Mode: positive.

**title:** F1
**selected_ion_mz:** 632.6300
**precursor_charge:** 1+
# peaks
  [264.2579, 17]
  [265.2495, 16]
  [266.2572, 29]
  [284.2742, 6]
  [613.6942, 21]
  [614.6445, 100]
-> Tentative composition C42H82NO2+. A better scan would help confirm this. Some main peaks are unassigned, so the spectrum may be mixed. RT 57.4 min.

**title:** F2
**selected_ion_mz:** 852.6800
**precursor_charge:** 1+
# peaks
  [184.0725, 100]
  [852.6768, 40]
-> C50H95NO7P+; most likely C50H94NO7P as [M+H]+. No structure assigned. RT 57.4 min.
Peaks: 184.0725: C5H15NO4P+; 852.6768: C50H95NO7P+ precursor

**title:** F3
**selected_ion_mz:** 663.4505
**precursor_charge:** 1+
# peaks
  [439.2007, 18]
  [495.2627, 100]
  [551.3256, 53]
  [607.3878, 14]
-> [M+H]+ of C42H63O4P; probably Tris(2,4-di-tert-butylphenyl)phosphate, CC(C)(C)c1ccc(OP(=O)(Oc2ccc(C(C)(C)C)cc2C(C)(C)C)Oc2ccc(C(C)(C)C)cc2C(C)(C)C)c(C(C)(C)C)c1 or a near isomer. Likely class: Organic phosphoric acids and derivatives. RT 57.6 min.
Possible structures for C42H63O4P [M+H]+ (probability): Tris(2,4-di-tert-butylphenyl)phosphate, CC(C)(C)c1ccc(OP(=O)(Oc2ccc(C(C)(C)C)cc2C(C)(C)C)Oc2ccc(C(C)(C)C)cc2C(C)(C)C)c(C(C)(C)C)c1, p=40%; tris(3,5-ditert-butylphenyl) phosphate, CC(C)(C)c1cc(OP(=O)(Oc2cc(C(C)(C)C)cc(C(C)(C)C)c2)Oc2cc(C(C)(C)C)cc(C(C)(C)C)c2)cc(C(C)(C)C)c1, p=4%; something else, p=56%
Peaks: 439.2007: C26H32O4P+; 495.2627: C30H40O4P+; 551.3256: C34H48O4P+; 607.3878: C38H56O4P+

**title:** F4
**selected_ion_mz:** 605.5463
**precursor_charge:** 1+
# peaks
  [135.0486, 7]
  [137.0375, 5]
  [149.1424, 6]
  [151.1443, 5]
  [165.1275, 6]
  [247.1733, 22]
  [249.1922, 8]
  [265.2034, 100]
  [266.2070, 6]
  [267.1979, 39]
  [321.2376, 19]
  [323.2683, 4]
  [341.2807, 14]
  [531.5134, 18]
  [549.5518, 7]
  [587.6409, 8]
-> The ion is C39H73O4+. A better scan would help confirm this. RT 57.6 min.

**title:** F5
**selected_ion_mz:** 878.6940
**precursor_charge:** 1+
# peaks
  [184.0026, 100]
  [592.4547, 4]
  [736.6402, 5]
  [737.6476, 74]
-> Tentative composition C52H97NO7P+. A better scan would help confirm this. RT 57.7 min.

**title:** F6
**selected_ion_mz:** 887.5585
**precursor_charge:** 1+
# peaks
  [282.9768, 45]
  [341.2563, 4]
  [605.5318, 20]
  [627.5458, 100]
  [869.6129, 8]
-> Likely the lipid PI 38:4 (C47H83O13P, [M+H]+). A better scan would help confirm this. RT 57.9 min.
Peaks: 605.5318: C35H73O7+

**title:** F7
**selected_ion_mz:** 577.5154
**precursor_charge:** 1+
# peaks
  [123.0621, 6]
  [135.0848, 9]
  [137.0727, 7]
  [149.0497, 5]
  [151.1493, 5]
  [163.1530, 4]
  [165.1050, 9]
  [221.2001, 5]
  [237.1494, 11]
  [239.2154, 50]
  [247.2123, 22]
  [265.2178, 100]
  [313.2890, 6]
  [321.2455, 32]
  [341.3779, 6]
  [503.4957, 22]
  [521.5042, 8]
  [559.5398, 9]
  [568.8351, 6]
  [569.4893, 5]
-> Tentative composition C37H69O4+. RT 58.0 min.

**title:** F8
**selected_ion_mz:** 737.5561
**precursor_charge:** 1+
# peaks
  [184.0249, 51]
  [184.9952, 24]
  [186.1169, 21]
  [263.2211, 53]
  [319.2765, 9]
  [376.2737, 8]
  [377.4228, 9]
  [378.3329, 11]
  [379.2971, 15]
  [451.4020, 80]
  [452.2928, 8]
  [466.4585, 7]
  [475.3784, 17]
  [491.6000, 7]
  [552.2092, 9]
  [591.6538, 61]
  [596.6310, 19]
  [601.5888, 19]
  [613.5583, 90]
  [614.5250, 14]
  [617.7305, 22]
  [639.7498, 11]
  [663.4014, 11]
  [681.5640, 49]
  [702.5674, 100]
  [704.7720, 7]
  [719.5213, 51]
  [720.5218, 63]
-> Tentative composition C42H78N2O6P+. A better scan would help confirm this. RT 58.0 min.

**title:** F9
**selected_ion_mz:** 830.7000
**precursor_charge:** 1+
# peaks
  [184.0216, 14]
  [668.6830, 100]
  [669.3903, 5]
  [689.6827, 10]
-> Tentative composition C48H96NO9+. A better scan would help confirm this. RT 58.1 min.

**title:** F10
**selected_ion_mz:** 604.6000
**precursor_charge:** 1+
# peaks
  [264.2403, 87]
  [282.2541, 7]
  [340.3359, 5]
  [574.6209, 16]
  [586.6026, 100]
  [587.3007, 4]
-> The ion is C40H78NO2+. A better scan would help confirm this. Some main peaks are unassigned, so the spectrum may be mixed. RT 58.1 min.

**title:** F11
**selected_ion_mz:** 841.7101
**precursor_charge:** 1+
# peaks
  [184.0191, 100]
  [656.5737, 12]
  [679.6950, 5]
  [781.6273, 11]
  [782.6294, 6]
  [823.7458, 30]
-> Tentative composition C49H98N2O6P+. A better scan would help confirm this. RT 58.2 min.

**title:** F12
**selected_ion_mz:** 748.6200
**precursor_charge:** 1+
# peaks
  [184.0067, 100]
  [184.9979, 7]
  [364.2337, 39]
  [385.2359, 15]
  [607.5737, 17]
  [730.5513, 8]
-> Tentative composition C42H87NO7P+. A better scan would help confirm this. RT 58.2 min.

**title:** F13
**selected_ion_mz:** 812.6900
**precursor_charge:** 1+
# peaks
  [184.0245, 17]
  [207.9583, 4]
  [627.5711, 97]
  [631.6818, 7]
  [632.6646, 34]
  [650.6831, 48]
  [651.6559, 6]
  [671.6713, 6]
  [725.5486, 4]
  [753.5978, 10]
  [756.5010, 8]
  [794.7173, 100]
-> Tentative composition C48H94NO8+. RT 58.3 min.

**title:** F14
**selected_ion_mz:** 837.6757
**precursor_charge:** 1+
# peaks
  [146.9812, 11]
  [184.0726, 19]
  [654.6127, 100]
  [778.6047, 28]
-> Likely the lipid SM 42:1;O2 (C47H95N2O6P, [M+Na]+). RT 58.3 min.
Peaks: 146.9812: C2H5NaO4P+; 778.6047: C44H86NNaO6P+

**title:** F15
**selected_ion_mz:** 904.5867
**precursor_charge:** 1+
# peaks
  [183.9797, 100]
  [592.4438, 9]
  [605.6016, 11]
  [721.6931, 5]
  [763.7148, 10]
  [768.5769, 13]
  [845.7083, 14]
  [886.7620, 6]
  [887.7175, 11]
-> Tentative composition C47H87NO13P+. A better scan would help confirm this. RT 58.4 min.

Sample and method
Source: Homo sapiens
Acquired on: LTQ Orbitrap Velos
Study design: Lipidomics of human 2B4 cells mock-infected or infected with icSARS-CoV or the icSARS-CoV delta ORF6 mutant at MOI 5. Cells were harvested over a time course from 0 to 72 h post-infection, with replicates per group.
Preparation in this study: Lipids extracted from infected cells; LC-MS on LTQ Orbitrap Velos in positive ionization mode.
Material: cells
Dose: MOI 5
Treatment: mock infection
Time: 36 h post-infection
Strain: 2B4
Method: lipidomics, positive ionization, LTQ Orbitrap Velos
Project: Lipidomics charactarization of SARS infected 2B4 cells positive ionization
